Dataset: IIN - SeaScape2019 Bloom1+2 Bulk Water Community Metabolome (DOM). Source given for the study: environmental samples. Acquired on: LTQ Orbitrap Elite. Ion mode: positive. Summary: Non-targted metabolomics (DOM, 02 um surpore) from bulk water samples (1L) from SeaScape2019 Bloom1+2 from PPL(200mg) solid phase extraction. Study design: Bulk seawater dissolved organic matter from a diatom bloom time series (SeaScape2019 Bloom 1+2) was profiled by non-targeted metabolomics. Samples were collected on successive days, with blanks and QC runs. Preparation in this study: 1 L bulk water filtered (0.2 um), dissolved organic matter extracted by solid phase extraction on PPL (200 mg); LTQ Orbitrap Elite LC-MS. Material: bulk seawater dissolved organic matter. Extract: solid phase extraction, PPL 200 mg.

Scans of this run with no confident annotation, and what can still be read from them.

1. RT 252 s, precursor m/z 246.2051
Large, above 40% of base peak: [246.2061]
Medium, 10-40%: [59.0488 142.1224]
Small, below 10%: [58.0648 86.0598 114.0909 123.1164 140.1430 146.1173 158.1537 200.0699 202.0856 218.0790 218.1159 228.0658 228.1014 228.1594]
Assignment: Ion C13H28NO3+, likely [M+H]+ of C13H27NO3; structure open.
Structure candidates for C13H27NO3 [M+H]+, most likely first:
CC(C)(O)CON1C(C)(C)CC(O)CC1(C)C: 0.50
other: 0.50
Peak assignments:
59.0488 = C3H7O+ loss of C10H21NO2
114.0909 = C6H12NO+ loss of C7H16O2
140.1430 = C9H18N+ loss of C4H10O3
142.1224 = C8H16NO+ loss of C5H12O2
146.1173 = C7H16NO2+ loss of C6H12O
158.1537 = C9H20NO+ loss of C4H8O2
246.2061 = C13H28NO3+ precursor

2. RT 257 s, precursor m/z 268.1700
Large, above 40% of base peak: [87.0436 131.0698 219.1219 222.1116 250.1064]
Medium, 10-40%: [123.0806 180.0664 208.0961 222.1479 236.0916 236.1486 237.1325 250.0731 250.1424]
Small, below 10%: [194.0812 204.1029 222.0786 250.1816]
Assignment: Not annotated.

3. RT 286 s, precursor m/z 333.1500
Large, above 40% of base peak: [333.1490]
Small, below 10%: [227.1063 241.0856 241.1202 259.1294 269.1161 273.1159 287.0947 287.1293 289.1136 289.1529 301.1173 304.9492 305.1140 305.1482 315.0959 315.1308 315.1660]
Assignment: The ion is C13H26NaO8+. Another ion of the same compound would help confirm this.

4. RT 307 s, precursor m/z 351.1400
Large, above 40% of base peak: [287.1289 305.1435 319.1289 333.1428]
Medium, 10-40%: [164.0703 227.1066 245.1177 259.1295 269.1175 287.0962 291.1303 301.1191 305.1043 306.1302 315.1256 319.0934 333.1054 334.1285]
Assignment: No annotation.

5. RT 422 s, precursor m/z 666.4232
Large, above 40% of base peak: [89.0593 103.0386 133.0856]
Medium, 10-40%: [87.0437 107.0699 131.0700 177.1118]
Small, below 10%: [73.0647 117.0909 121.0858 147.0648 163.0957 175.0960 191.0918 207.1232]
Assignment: Ion C29H64NO15+, likely [M+NH4]+ of C29H60O15; structure open. Likely class: Organooxygen compounds.
Structure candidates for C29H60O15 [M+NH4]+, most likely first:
COCCOCCOCCOCCOCCOCCOCCOCCOCCOCCOCCOCCOCCOCCO: 0.16
OCCOCCOCCOCCOCCOCCOCCCOCCOCCOCCOCCOCCOCCOCCO (in silico): 0.06
other: 0.78
Peak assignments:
87.0437 = C4H7O2+
89.0593 = C4H9O2+
103.0386 = C4H7O3+
107.0699 = C4H11O3+
131.0700 = C6H11O3+
133.0856 = C6H13O3+
147.0648 = C6H11O4+
177.1118 = C8H17O4+

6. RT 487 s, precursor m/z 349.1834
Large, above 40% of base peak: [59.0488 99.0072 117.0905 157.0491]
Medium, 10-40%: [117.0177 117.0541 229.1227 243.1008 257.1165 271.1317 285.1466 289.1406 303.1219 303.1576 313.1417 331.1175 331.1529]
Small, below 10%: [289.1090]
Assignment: Ion C16H29O8+, likely [M+H]+ of C16H28O8; structure open.
Peak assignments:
59.0488 = C3H7O+
99.0072 = C4H3O3+
117.0177 = C4H5O4+
117.0541 = C5H9O3+
117.0905 = C6H13O2+
157.0491 = C7H9O4+ loss of C9H20O4

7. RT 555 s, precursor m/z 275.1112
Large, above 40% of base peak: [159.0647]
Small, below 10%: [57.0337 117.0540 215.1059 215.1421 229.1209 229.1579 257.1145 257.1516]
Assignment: Best ion formula, uncertain: C12H19O7+.
Structure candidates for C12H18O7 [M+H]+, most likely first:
2,3-diacetyloxypropyl 4-oxopentanoate, CC(=O)CCC(=O)OCC(COC(C)=O)OC(C)=O: 0.09
CC(=O)CCC(=O)OC(COC(C)=O)COC(C)=O (in silico): 0.08
other: 0.83
Peak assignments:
57.0337 = C3H5O+
117.0540 = C5H9O3+ loss of C7H10O4
159.0647 = C7H11O4+ loss of C5H8O3

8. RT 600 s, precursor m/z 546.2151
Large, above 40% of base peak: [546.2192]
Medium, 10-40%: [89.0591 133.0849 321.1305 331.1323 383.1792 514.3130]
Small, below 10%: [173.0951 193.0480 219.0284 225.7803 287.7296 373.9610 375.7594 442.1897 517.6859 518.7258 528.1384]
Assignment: Best ion formula, uncertain: C24H36NO13+. Another ion of the same compound would help confirm this.

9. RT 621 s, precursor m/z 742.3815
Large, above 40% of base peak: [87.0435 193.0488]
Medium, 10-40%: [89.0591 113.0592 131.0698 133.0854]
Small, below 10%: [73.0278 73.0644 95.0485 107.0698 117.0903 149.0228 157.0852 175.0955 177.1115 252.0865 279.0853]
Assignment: Ion C33H60NO17+, likely [M+NH4]+ of C33H56O17; structure open.
Peak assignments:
73.0278 = C3H5O2+
87.0435 = C4H7O2+
89.0591 = C4H9O2+
107.0698 = C4H11O3+
113.0592 = C6H9O2+
131.0698 = C6H11O3+
133.0854 = C6H13O3+
157.0852 = C8H13O3+
177.1115 = C8H17O4+
193.0488 = C10H9O4+
252.0865 = C12H14NO5+

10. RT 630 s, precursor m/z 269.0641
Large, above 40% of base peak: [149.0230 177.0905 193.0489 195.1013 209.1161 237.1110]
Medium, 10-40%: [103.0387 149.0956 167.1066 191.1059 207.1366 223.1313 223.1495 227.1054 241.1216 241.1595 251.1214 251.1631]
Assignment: Ion C12H13O7+, likely [M+H]+ of C12H12O7; structure open.

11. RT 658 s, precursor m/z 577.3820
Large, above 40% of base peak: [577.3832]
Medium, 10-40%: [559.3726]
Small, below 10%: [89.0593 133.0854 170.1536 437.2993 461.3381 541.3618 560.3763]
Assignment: Best ion formula, uncertain: C32H53N2O7+.
Peak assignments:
170.1536 = C10H20NO+
437.2993 = C24H41N2O5+ loss of C8H12O2
541.3618 = C32H49N2O5+ loss of 2 H2O
559.3726 = C32H51N2O6+ loss of H2O
577.3832 = C32H53N2O7+ precursor

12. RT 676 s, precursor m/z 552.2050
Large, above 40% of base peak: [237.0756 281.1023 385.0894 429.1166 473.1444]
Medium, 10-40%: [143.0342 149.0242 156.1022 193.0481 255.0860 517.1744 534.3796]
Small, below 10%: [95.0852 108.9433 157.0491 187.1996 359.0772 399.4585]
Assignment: Low-mass fragments fit 157.0491 C7H9O4+, 95.0852 C7H11+.

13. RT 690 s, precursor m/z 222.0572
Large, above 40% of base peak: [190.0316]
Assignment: [M+H]+ of C11H11NO2S, probably methyl 3-(1,3-benzothiazol-2-yl)propanoate, COC(=O)CCc1nc2ccccc2s1. Likely class: Benzothiazoles.
Structure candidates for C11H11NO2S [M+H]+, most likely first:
methyl 3-(1,3-benzothiazol-2-yl)propanoate, COC(=O)CCc1nc2ccccc2s1: 0.72
other: 0.28
Peak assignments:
190.0316 = C10H8NOS+ loss of CH4O

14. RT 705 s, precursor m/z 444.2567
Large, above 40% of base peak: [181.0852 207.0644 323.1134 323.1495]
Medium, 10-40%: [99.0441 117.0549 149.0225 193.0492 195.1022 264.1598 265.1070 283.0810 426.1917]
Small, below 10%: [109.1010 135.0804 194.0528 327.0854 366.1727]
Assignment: Ion C22H38NO8+, likely [M+NH4]+ of C22H34O8; structure open. This scan alone may not settle the call.
Peak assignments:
99.0441 = C5H7O2+
109.1010 = C8H13+
117.0549 = C5H9O3+
135.0804 = C9H11O+
149.0225 = C8H5O3+
181.0852 = C10H13O3+
193.0492 = C10H9O4+
207.0644 = C11H11O4+

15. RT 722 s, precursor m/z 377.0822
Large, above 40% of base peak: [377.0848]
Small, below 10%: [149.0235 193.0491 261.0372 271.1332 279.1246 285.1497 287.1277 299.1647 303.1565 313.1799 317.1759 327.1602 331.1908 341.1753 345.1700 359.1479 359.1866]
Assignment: The ion is C16H18NaO9+. Another ion of the same compound would help confirm this.

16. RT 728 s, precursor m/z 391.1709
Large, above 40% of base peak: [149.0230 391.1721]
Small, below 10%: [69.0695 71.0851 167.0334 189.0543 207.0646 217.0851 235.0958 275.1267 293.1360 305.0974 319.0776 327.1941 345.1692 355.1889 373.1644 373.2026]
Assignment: Best ion formula, uncertain: C19H28NaO7+.
Peak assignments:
69.0695 = C5H9+
149.0230 = C8H5O3+
167.0334 = C8H7O4+
189.0543 = C11H9O3+
207.0646 = C11H11O4+ loss of C8H17NaO3
235.0958 = C13H15O4+ loss of C6H13NaO3
275.1267 = C16H19O4+ loss of C3H9NaO3
319.0776 = C14H16NaO7+ loss of C5H12
391.1721 = C19H28NaO7+ precursor

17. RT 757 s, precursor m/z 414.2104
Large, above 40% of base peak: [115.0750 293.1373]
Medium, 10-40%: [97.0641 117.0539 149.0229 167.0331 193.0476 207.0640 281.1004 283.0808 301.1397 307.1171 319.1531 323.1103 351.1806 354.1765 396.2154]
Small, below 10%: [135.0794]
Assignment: Formula candidates: C20H32NO8+ (score 0.57, explains 66%). If right, neutral C20H28O8, [M+NH4]+. Under C20H32NO8+: assigned ions: 319.1531 C18H23O5+, 293.1373 C16H21O5+, 283.0808 C13H15O7+, 281.1004 C14H17O6+, 207.0640 C11H11O4+, 167.0331 C8H7O4+, 149.0229 C8H5O3+, 135.0794 C9H11O+, 117.0539 C5H9O3+, 115.0750 C6H11O2+, 97.0641 C6H9O+.

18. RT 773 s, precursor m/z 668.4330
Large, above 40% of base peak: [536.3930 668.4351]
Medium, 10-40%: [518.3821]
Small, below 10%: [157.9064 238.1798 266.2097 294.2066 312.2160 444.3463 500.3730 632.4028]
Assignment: Best ion formula, uncertain: C36H62NO10+. This spectrum alone may not be enough to confirm it.
Peak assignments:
238.1798 = C14H24NO2+
312.2160 = C17H30NO4+
444.3463 = C28H46NO3+
500.3730 = C31H50NO4+ loss of C5H12O6
518.3821 = C31H52NO5+ loss of C5H10O5
536.3930 = C31H54NO6+ loss of C5H8O4
668.4351 = C36H62NO10+ precursor

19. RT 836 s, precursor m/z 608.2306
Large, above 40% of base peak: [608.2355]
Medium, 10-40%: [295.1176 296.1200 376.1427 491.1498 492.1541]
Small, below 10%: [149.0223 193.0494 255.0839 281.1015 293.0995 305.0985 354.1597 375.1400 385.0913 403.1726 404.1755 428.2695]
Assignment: No annotation.

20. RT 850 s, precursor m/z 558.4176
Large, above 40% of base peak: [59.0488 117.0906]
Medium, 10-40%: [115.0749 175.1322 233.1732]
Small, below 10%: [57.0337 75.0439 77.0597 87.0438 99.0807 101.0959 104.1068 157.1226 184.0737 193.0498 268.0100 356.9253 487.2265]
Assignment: [M+NH4]+ of C27H56O10, probably PPG (9), CC(O)COC(C)COC(C)COC(C)COC(C)COC(C)COC(C)COC(C)COC(C)CO. Likely class: Organooxygen compounds.
Structure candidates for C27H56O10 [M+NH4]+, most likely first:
PPG (9), CC(O)COC(C)COC(C)COC(C)COC(C)COC(C)COC(C)COC(C)COC(C)CO: 0.83
other: 0.17
Peak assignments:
57.0337 = C3H5O+
59.0488 = C3H7O+
99.0807 = C6H11O+
115.0749 = C6H11O2+
117.0906 = C6H13O2+
157.1226 = C9H17O2+
175.1322 = C9H19O3+
193.0498 = C10H9O4+
233.1732 = C12H25O4+

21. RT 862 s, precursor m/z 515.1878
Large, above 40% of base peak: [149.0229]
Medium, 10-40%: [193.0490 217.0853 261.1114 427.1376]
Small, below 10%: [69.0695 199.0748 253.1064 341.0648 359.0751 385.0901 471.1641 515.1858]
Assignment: Best ion formula, uncertain: C27H31O10+.
Peak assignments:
149.0229 = C8H5O3+
193.0490 = C10H9O4+
217.0853 = C13H13O3+
261.1114 = C15H17O4+
341.0648 = C18H13O7+ loss of C9H18O3
359.0751 = C18H15O8+ loss of C9H16O2
385.0901 = C20H17O8+ loss of C7H14O2
427.1376 = C23H23O8+ loss of C4H8O2
515.1858 = C27H31O10+ precursor

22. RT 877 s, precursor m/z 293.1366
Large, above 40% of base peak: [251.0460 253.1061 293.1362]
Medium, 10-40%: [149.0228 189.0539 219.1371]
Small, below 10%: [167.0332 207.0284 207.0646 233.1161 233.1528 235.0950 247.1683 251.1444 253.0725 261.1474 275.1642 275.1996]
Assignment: Best ion formula, uncertain: C16H21O5+.
Peak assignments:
149.0228 = C8H5O3+ loss of C8H16O2
167.0332 = C8H7O4+ loss of C8H14O
189.0539 = C11H9O3+ loss of C5H12O2
207.0646 = C11H11O4+ loss of C5H10O
219.1371 = C14H19O2+ loss of C2H2O3
253.1061 = C13H17O5+ loss of C3H4
293.1362 = C16H21O5+ precursor

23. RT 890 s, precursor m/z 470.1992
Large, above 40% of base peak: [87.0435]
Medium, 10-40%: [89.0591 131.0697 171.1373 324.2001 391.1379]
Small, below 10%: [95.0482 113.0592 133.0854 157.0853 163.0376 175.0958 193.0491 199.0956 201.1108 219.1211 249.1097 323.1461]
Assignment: Ion C22H32NO10+, likely [M+NH4]+ of C22H28O10; structure open.
Peak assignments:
87.0435 = C4H7O2+
89.0591 = C4H9O2+
113.0592 = C6H9O2+
131.0697 = C6H11O3+
133.0854 = C6H13O3+
157.0853 = C8H13O3+
171.1373 = C10H19O2+
175.0958 = C8H15O4+
199.0956 = C10H15O4+
219.1211 = C10H19O5+
391.1379 = C20H23O8+ loss of C2H9NO2

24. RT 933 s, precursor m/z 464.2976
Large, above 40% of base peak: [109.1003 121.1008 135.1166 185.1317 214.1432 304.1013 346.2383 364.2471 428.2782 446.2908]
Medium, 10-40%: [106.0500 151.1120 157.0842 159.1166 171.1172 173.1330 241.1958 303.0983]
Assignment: The ion is C26H42NO6+.
Peak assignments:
106.0500 = C3H8NO3+
109.1003 = C8H13+
121.1008 = C9H13+
135.1166 = C10H15+
151.1120 = C10H15O+
159.1166 = C12H15+
171.1172 = C13H15+
185.1317 = C14H17+
214.1432 = C11H20NO3+
364.2471 = C21H34NO4+ loss of C5H8O2
428.2782 = C26H38NO4+ loss of 2 H2O

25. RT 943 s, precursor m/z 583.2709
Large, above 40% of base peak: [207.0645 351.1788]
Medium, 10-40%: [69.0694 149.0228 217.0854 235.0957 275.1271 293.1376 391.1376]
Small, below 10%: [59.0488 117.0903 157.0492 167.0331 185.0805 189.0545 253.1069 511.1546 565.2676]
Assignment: Ion C29H43O12+, likely [M+H]+ of C29H42O12; structure open. Another ion of the same compound would help confirm this.
Peak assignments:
59.0488 = C3H7O+
69.0694 = C5H9+
149.0228 = C8H5O3+
157.0492 = C7H9O4+
189.0545 = C11H9O3+
207.0645 = C11H11O4+
217.0854 = C13H13O3+
235.0957 = C13H15O4+
275.1271 = C16H19O4+
293.1376 = C16H21O5+
351.1788 = C19H27O6+
391.1376 = C20H23O8+ loss of C9H20O4
